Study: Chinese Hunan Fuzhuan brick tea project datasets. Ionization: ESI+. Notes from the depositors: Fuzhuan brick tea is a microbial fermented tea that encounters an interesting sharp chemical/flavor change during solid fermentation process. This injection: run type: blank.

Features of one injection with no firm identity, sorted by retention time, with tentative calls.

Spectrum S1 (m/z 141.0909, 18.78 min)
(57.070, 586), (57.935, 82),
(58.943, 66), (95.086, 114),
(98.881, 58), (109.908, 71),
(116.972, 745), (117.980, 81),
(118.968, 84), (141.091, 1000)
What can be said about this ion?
Composition C8H13O2+; not identified further. Possibly formed in the source.

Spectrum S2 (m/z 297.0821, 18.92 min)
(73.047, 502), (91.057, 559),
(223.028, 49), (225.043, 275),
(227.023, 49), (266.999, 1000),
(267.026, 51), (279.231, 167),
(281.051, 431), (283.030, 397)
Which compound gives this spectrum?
Likely siloxane background ion. (p = 0.95)

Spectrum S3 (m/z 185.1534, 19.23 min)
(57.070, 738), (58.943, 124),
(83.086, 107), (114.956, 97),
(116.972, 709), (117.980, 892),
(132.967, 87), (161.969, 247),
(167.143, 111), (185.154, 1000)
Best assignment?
Likely inorganic or metal-containing ion. (p = 0.80)

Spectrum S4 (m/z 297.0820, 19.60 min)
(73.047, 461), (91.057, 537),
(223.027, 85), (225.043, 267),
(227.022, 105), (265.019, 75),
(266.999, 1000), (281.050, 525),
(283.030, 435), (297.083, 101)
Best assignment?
Likely siloxane background ion. (p = 0.95)

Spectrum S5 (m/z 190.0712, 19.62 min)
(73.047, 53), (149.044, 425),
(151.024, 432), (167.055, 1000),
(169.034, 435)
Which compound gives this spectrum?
Likely siloxane background ion. (p = 0.95)

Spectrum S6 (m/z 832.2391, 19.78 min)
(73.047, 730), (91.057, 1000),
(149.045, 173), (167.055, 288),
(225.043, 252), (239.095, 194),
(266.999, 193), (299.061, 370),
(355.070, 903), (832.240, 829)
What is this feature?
Likely siloxane background ion. (p = 0.95)

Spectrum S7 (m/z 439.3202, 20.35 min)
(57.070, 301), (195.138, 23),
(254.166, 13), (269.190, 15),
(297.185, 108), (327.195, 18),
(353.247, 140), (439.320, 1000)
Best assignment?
Likely formula C29H42O3 ([M+H]+, ion C29H43O3+). (p = 0.77).
Peak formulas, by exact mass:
- 439.320 C29H43O3+ precursor
- 353.247 C24H33O2+
- 327.195 C21H27O3+
- 297.185 C20H25O2+
- 269.190 C19H25O+
- 195.138 C12H19O2+
- 57.070 C4H9+

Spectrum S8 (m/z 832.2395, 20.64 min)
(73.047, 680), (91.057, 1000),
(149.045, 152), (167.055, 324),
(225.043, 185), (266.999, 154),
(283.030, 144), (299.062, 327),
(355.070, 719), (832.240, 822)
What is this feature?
Likely siloxane background ion. (p = 0.95)
